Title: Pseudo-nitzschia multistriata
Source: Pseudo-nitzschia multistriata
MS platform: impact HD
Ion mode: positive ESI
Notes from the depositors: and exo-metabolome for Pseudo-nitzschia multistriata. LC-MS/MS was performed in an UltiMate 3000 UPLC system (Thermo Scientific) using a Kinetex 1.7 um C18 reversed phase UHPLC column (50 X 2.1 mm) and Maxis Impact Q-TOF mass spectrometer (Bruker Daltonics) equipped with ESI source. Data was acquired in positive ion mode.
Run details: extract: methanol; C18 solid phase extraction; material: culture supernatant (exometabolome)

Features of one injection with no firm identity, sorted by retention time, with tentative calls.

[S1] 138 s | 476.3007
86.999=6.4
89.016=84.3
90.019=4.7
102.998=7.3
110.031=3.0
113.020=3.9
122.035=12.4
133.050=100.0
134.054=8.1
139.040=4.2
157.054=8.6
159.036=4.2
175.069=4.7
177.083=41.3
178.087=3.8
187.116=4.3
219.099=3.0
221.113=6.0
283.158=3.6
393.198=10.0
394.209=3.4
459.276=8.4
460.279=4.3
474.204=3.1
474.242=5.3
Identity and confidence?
Tentative composition C27H42NO6+. This scan alone may not settle the call. Much of the strong signal is not assigned to this ion.

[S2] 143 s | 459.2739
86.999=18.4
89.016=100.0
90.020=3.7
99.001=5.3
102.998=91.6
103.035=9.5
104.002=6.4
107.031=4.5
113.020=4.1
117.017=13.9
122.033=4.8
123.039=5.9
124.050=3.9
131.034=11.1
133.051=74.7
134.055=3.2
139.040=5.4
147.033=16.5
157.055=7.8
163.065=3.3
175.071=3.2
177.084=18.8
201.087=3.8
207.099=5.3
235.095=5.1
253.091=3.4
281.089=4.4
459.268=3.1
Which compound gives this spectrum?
Small ions: 139.040 C7H7O3+, 131.034 C5H7O4+. Formula: undetermined. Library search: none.

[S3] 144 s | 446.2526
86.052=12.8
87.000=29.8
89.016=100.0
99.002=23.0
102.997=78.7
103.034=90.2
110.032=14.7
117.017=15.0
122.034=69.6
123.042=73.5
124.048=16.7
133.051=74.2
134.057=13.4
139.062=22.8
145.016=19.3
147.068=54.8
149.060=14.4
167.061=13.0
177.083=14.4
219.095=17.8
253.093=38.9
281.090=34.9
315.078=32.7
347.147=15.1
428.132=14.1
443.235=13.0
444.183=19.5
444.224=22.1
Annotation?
Small ions: 167.061 C11H7N2+. Formula: undetermined. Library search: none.
